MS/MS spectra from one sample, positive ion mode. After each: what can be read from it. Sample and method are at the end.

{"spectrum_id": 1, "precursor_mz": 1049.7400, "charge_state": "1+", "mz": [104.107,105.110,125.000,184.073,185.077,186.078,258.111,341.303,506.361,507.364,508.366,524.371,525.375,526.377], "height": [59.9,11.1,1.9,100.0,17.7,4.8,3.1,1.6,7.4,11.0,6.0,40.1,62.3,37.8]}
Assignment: The ion is C52H109N2O14P2+. The selected precursor is its M+2 isotope peak. RT = 9.2 min

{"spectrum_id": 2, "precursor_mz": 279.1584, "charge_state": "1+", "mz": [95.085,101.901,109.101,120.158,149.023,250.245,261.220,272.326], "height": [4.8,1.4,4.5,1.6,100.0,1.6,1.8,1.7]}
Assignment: [M+H]+ of C16H22O4; a weak lead is Dibutyl phthalate, CCCCOC(=O)c1ccccc1C(=O)OCCCC or something close to it. Likely class: Benzene and substituted derivatives. RT = 9.3 min.
Assigned peaks: 95.085 = C7H11+; 109.101 = C8H13+; 149.023 = C8H5O3+
Possible structures for C16H22O4 [M+H]+ (probability): Dibutyl phthalate, CCCCOC(=O)c1ccccc1C(=O)OCCCC: 52%; Diisobutyl phthalate, CC(C)COC(=O)c1ccccc1C(=O)OCC(C)C: 7%; MEHP, CCCCC(CC)COC(=O)c1ccccc1C(=O)O: 5%; none of these: 36%

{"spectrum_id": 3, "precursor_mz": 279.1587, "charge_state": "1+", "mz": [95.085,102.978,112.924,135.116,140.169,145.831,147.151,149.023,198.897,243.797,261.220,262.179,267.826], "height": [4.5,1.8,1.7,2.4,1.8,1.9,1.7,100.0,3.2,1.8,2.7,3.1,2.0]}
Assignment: Likely formula C16H22O4 ([M+H]+, ion C16H23O4+). Likely class: Benzene and substituted derivatives. A better scan would help confirm this. RT = 9.6 min.
Assigned peaks: 95.085 = C7H11+; 149.023 = C8H5O3+
Possible structures for C16H22O4 [M+H]+ (probability): Dibutyl phthalate, CCCCOC(=O)c1ccccc1C(=O)OCCCC: 27%; Diisobutyl phthalate, CC(C)COC(=O)c1ccccc1C(=O)OCC(C)C: 7%; Octyl hydrogen phthalate, CCCCCCCCOC(=O)c1ccccc1C(=O)O: 6%; none of these: 60%

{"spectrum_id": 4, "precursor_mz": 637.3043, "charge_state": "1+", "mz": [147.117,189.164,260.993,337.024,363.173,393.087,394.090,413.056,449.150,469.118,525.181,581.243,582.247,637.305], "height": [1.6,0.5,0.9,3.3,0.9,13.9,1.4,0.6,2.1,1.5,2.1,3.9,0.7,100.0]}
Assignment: Tentatively CC(C)(C)c1ccc(OP2(=O)OCC3(CO2)COP(=O)(Oc2ccc(C(C)(C)C)cc2C(C)(C)C)OC3)c(C(C)(C)C)c1 (C33H50O8P2, [M+H]+). A better scan would help confirm this. RT = 9.7 min.
Assigned peaks: 147.117 = C11H15+; 260.993 = C5H11O8P2+; 337.024 = C11H15O8P2+; 363.173 = C20H28O4P+; 393.087 = C15H23O8P2+; 449.150 = C19H31O8P2+; 469.118 = C21H27O8P2+; 525.181 = C25H35O8P2+; 581.243 = C29H43O8P2+; 637.305 = C33H51O8P2+ precursor
Possible structures for C33H50O8P2 [M+H]+ (probability): CC(C)(C)c1ccc(OP2(=O)OCC3(CO2)COP(=O)(Oc2ccc(C(C)(C)C)cc2C(C)(C)C)OC3)c(C(C)(C)C)c1: 56%; none of these: 44%

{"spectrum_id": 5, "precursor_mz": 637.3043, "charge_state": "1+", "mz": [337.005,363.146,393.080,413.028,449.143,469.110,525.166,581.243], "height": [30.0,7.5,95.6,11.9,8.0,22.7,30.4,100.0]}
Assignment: Ion formula probably C33H51O8P2+. A better scan would help confirm this. RT = 9.7 min

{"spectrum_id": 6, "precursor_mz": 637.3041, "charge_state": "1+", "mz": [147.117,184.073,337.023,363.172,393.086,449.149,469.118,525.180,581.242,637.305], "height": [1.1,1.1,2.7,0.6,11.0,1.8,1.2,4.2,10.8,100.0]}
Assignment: Tentatively CC(C)(C)c1ccc(OP2(=O)OCC3(CO2)COP(=O)(Oc2ccc(C(C)(C)C)cc2C(C)(C)C)OC3)c(C(C)(C)C)c1 (C33H50O8P2, [M+H]+). A better scan would help confirm this. RT = 9.8 min.
Assigned peaks: 147.117 = C11H15+; 184.073 = C9H12O4+•; 337.023 = C11H15O8P2+; 363.172 = C20H28O4P+; 393.086 = C15H23O8P2+; 449.149 = C19H31O8P2+; 469.118 = C21H27O8P2+; 525.180 = C25H35O8P2+; 581.242 = C29H43O8P2+; 637.305 = C33H51O8P2+ precursor
Possible structures for C33H50O8P2 [M+H]+ (probability): CC(C)(C)c1ccc(OP2(=O)OCC3(CO2)COP(=O)(Oc2ccc(C(C)(C)C)cc2C(C)(C)C)OC3)c(C(C)(C)C)c1: 60%; none of these: 40%

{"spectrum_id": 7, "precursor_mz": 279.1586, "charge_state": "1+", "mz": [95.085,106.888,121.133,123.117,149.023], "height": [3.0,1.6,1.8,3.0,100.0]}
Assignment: [M+H]+ of C16H22O4; a weak lead is Dibutyl phthalate, CCCCOC(=O)c1ccccc1C(=O)OCCCC or something close to it. Likely class: Benzene and substituted derivatives. RT = 9.8 min.
Assigned peaks: 149.023 = C8H5O3+
Possible structures for C16H22O4 [M+H]+ (probability): Dibutyl phthalate, CCCCOC(=O)c1ccccc1C(=O)OCCCC: 52%; Diisobutyl phthalate, CC(C)COC(=O)c1ccccc1C(=O)OCC(C)C: 7%; MEHP, CCCCC(CC)COC(=O)c1ccccc1C(=O)O: 5%; none of these: 36%

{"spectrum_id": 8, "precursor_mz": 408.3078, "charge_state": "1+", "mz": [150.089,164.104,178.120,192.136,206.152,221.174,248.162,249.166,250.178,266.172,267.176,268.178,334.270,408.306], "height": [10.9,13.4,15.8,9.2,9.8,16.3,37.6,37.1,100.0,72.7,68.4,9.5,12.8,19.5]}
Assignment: Ion formula probably C22H43NNaO4+. Another ion of the same compound would help confirm this. RT = 9.9 min.
Assigned peaks: 150.089 = C7H13NNaO+; 164.104 = C8H15NNaO+; 178.120 = C9H17NNaO+; 192.136 = C10H19NNaO+; 206.152 = C11H21NNaO+; 221.174 = C11H25O4+; 248.162 = C13H23NNaO2+; 250.178 = C13H25NNaO2+; 266.172 = C13H25NNaO3+; 334.270 = C19H37NNaO2+; 408.306 = C22H43NNaO4+ precursor

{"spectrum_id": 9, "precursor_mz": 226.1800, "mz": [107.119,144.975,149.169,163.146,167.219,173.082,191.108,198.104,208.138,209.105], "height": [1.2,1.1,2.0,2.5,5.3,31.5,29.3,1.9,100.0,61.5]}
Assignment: The ion is C13H24NO2+. A better scan would help confirm this. Some main peaks are unassigned, so the spectrum may be mixed. RT = 10.0 min

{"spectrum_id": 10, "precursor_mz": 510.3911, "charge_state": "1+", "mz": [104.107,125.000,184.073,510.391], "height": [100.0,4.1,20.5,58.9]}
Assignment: Likely the lipid LPC O-18:0 (C26H56NO6P, [M+H]+). RT = 10.1 min.
Assigned peaks: 104.107 = C5H14NO+; 125.000 = C2H6O4P+; 184.073 = C5H15NO4P+; 510.391 = C26H57NO6P+ precursor

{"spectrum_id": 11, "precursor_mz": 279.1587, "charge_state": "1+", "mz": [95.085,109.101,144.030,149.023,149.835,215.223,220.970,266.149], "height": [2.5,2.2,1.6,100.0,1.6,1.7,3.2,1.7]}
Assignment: Likely formula C16H22O4 ([M+H]+, ion C16H23O4+). Likely class: Benzene and substituted derivatives. RT = 10.1 min.
Assigned peaks: 149.023 = C8H5O3+
Possible structures for C16H22O4 [M+H]+ (probability): Dibutyl phthalate, CCCCOC(=O)c1ccccc1C(=O)OCCCC: 30%; Diisobutyl phthalate, CC(C)COC(=O)c1ccccc1C(=O)OCC(C)C: 8%; MEHP, CCCCC(CC)COC(=O)c1ccccc1C(=O)O: 5%; Octyl hydrogen phthalate, CCCCCCCCOC(=O)c1ccccc1C(=O)O: 5%; none of these: 52%

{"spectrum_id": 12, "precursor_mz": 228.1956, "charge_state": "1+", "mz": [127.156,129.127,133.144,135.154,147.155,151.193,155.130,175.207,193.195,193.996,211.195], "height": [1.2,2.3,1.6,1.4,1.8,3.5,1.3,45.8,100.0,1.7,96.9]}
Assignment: Ion formula probably C13H26NO2+. A better scan would help confirm this. Some main peaks are unassigned, so the spectrum may be mixed. RT = 10.4 min

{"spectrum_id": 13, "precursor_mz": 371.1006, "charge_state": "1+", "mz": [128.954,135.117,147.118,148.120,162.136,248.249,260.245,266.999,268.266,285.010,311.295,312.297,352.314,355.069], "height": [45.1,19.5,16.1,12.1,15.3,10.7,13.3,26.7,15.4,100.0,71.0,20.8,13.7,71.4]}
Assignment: Likely siloxane background ion. A better scan would help confirm this. RT = 10.4 min

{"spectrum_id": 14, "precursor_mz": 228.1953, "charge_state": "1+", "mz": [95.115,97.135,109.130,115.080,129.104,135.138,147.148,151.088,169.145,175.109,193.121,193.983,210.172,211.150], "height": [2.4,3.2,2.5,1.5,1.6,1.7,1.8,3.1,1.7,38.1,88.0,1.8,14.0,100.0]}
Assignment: Ion formula probably C13H26NO2+. A better scan would help confirm this. Some main peaks are unassigned, so the spectrum may be mixed. RT = 10.5 min

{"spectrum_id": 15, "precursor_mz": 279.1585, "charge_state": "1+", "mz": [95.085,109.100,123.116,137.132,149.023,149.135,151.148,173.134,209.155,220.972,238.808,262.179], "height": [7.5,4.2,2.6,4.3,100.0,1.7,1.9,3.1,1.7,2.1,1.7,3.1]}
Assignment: [M+H]+ of C16H22O4; a weak lead is Dibutyl phthalate, CCCCOC(=O)c1ccccc1C(=O)OCCCC or something close to it. Likely class: Benzene and substituted derivatives. RT = 10.5 min.
Assigned peaks: 95.085 = C7H11+; 109.100 = C8H13+; 137.132 = C10H17+; 149.023 = C8H5O3+
Possible structures for C16H22O4 [M+H]+ (probability): Dibutyl phthalate, CCCCOC(=O)c1ccccc1C(=O)OCCCC: 51%; Diisobutyl phthalate, CC(C)COC(=O)c1ccccc1C(=O)OCC(C)C: 7%; MEHP, CCCCC(CC)COC(=O)c1ccccc1C(=O)O: 5%; none of these: 37%

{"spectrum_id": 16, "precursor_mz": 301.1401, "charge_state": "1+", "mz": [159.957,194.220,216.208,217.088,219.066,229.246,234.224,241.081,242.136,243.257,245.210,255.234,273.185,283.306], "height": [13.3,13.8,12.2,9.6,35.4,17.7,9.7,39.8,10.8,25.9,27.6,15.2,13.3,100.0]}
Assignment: Ion formula probably C16H22NaO4+. A better scan would help confirm this. Some main peaks are unassigned, so the spectrum may be mixed. RT = 10.6 min

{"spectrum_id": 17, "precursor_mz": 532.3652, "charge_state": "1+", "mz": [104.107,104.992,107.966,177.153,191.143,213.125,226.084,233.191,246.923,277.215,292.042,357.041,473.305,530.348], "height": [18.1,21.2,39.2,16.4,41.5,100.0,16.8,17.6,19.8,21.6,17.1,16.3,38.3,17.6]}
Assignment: Fragments with one fitting formula: 104.107 C5H14NO+. Often a marker: 104.107 (choline); isomers are possible. RT = 10.7 min

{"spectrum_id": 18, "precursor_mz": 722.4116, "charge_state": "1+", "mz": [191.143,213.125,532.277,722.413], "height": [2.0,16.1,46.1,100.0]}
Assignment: Tentatively Antioxidant TH-1790, Cc1cc(C(C)(C)C)c(O)c(C)c1Cn1c(=O)n(Cc2c(C)cc(C(C)(C)C)c(O)c2C)c(=O)n(Cc2c(C)cc(C(C)(C)C)c(O)c2C)c1=O (C42H57N3O6, [M+Na]+). Likely class: Benzene and substituted derivatives. RT = 10.8 min.
Assigned peaks: 191.143 = C13H19O+; 213.125 = C13H18NaO+; 532.277 = C29H39N3NaO5+; 722.413 = C42H57N3NaO6+ precursor
Possible structures for C42H57N3O6 [M+Na]+ (probability): Antioxidant TH-1790, Cc1cc(C(C)(C)C)c(O)c(C)c1Cn1c(=O)n(Cc2c(C)cc(C(C)(C)C)c(O)c2C)c(=O)n(Cc2c(C)cc(C(C)(C)C)c(O)c2C)c1=O: 57%; CCc1cc(Cn2c(=O)n(Cc3cc(CC)c(O)c(C(C)(C)C)c3)c(=O)n(Cc3cc(CC)c(O)c(C(C)(C)C)c3)c2=O)cc(C(C)(C)C)c1O: 4%; CC(C)c1cc(Cn2c(=O)n(Cc3cc(C(C)C)c(O)c(C(C)C)c3)c(=O)n(Cc3cc(C(C)C)c(O)c(C(C)C)c3)c2=O)cc(C(C)C)c1O: 4%; none of these: 35%

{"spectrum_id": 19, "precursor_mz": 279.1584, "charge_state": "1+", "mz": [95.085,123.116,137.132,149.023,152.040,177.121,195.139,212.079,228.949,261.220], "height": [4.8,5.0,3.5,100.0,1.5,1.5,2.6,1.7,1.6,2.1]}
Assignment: [M+H]+ of C16H22O4; a weak lead is Dibutyl phthalate, CCCCOC(=O)c1ccccc1C(=O)OCCCC or something close to it. Likely class: Benzene and substituted derivatives. RT = 10.8 min.
Assigned peaks: 95.085 = C7H11+; 123.116 = C9H15+; 149.023 = C8H5O3+
Possible structures for C16H22O4 [M+H]+ (probability): Dibutyl phthalate, CCCCOC(=O)c1ccccc1C(=O)OCCCC: 51%; Diisobutyl phthalate, CC(C)COC(=O)c1ccccc1C(=O)OCC(C)C: 7%; MEHP, CCCCC(CC)COC(=O)c1ccccc1C(=O)O: 5%; none of these: 37%

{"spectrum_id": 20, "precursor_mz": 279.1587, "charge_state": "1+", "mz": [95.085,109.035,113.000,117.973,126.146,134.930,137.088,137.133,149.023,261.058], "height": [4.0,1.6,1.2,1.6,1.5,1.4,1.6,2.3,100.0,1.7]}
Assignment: [M+H]+ of C16H22O4; a weak lead is Dibutyl phthalate, CCCCOC(=O)c1ccccc1C(=O)OCCCC or something close to it. Likely class: Benzene and substituted derivatives. RT = 10.9 min.
Assigned peaks: 95.085 = C7H11+; 149.023 = C8H5O3+
Possible structures for C16H22O4 [M+H]+ (probability): Dibutyl phthalate, CCCCOC(=O)c1ccccc1C(=O)OCCCC: 51%; Diisobutyl phthalate, CC(C)COC(=O)c1ccccc1C(=O)OCC(C)C: 7%; MEHP, CCCCC(CC)COC(=O)c1ccccc1C(=O)O: 5%; none of these: 37%

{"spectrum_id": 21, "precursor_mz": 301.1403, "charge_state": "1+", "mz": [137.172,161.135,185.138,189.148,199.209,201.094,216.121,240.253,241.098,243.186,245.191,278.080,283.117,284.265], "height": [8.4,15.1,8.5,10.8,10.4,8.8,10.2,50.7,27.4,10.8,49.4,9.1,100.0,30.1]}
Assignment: Ion formula probably C16H22NaO4+. A better scan would help confirm this. Some main peaks are unassigned, so the spectrum may be mixed. RT = 11.1 min

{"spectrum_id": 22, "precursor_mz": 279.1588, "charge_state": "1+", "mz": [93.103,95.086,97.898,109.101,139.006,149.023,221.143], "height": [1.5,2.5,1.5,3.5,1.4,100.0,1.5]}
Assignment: [M+H]+ of C16H22O4; a weak lead is Dibutyl phthalate, CCCCOC(=O)c1ccccc1C(=O)OCCCC or something close to it. Likely class: Benzene and substituted derivatives. RT = 11.1 min.
Assigned peaks: 149.023 = C8H5O3+
Possible structures for C16H22O4 [M+H]+ (probability): Dibutyl phthalate, CCCCOC(=O)c1ccccc1C(=O)OCCCC: 52%; Diisobutyl phthalate, CC(C)COC(=O)c1ccccc1C(=O)OCC(C)C: 7%; MEHP, CCCCC(CC)COC(=O)c1ccccc1C(=O)O: 5%; none of these: 36%

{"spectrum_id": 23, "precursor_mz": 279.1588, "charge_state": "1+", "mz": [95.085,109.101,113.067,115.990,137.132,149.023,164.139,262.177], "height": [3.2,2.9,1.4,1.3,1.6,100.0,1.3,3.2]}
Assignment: [M+H]+ of C16H22O4; a weak lead is Dibutyl phthalate, CCCCOC(=O)c1ccccc1C(=O)OCCCC or something close to it. Likely class: Benzene and substituted derivatives. RT = 11.3 min.
Assigned peaks: 149.023 = C8H5O3+
Possible structures for C16H22O4 [M+H]+ (probability): Dibutyl phthalate, CCCCOC(=O)c1ccccc1C(=O)OCCCC: 52%; Diisobutyl phthalate, CC(C)COC(=O)c1ccccc1C(=O)OCC(C)C: 7%; MEHP, CCCCC(CC)COC(=O)c1ccccc1C(=O)O: 5%; none of these: 36%

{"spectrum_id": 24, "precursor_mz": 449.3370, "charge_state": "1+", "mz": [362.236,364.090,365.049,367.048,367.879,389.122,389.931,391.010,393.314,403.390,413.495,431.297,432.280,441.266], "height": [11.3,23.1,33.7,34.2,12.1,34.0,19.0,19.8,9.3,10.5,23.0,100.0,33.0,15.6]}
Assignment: Ion formula probably C26H45N2O4+. A better scan would help confirm this. Some main peaks are unassigned, so the spectrum may be mixed. RT = 11.4 min

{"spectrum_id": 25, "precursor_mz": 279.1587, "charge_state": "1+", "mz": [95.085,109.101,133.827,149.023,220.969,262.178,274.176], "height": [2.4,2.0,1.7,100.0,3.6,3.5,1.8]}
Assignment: Likely formula C16H22O4 ([M+H]+, ion C16H23O4+). Likely class: Benzene and substituted derivatives. RT = 11.5 min.
Assigned peaks: 149.023 = C8H5O3+
Possible structures for C16H22O4 [M+H]+ (probability): Dibutyl phthalate, CCCCOC(=O)c1ccccc1C(=O)OCCCC: 30%; Diisobutyl phthalate, CC(C)COC(=O)c1ccccc1C(=O)OCC(C)C: 11%; MEHP, CCCCC(CC)COC(=O)c1ccccc1C(=O)O: 8%; Octyl hydrogen phthalate, CCCCCCCCOC(=O)c1ccccc1C(=O)O: 5%; none of these: 46%

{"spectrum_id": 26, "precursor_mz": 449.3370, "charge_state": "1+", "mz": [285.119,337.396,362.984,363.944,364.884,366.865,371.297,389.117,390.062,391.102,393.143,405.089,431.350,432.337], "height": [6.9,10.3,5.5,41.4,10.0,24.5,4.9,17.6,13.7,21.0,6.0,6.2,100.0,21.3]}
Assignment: Ion formula probably C26H45N2O4+. A better scan would help confirm this. Some main peaks are unassigned, so the spectrum may be mixed. RT = 11.6 min

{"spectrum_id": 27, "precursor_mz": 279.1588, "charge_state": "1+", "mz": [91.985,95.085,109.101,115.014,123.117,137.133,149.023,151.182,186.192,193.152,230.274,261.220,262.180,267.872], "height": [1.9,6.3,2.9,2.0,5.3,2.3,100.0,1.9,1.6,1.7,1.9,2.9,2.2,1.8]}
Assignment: [M+H]+ of C16H22O4; a weak lead is Dibutyl phthalate, CCCCOC(=O)c1ccccc1C(=O)OCCCC or something close to it. Likely class: Benzene and substituted derivatives. RT = 11.6 min.
Assigned peaks: 95.085 = C7H11+; 123.117 = C9H15+; 149.023 = C8H5O3+
Possible structures for C16H22O4 [M+H]+ (probability): Dibutyl phthalate, CCCCOC(=O)c1ccccc1C(=O)OCCCC: 51%; Diisobutyl phthalate, CC(C)COC(=O)c1ccccc1C(=O)OCC(C)C: 7%; MEHP, CCCCC(CC)COC(=O)c1ccccc1C(=O)O: 5%; none of these: 37%

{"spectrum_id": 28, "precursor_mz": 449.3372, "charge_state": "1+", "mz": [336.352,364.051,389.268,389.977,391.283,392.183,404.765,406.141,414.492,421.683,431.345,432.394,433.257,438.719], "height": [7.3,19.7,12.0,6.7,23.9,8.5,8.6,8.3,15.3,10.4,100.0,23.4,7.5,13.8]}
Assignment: Ion formula probably C26H45N2O4+. A better scan would help confirm this. Some main peaks are unassigned, so the spectrum may be mixed. RT = 11.7 min

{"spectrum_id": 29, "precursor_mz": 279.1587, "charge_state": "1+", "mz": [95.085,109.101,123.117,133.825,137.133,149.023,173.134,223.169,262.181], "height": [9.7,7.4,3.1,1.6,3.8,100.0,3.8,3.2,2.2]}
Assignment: [M+H]+ of C16H22O4; a weak lead is Dibutyl phthalate, CCCCOC(=O)c1ccccc1C(=O)OCCCC or something close to it. Likely class: Benzene and substituted derivatives. RT = 11.8 min.
Assigned peaks: 95.085 = C7H11+; 109.101 = C8H13+; 149.023 = C8H5O3+
Possible structures for C16H22O4 [M+H]+ (probability): Dibutyl phthalate, CCCCOC(=O)c1ccccc1C(=O)OCCCC: 51%; Diisobutyl phthalate, CC(C)COC(=O)c1ccccc1C(=O)OCC(C)C: 7%; MEHP, CCCCC(CC)COC(=O)c1ccccc1C(=O)O: 5%; none of these: 37%

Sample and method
Organism: Homo sapiens
Mass spectrometer: LTQ Velos ETD
Clinical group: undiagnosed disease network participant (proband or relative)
Material: blood plasma
Method: LC-MS/MS lipidomics positive mode
Data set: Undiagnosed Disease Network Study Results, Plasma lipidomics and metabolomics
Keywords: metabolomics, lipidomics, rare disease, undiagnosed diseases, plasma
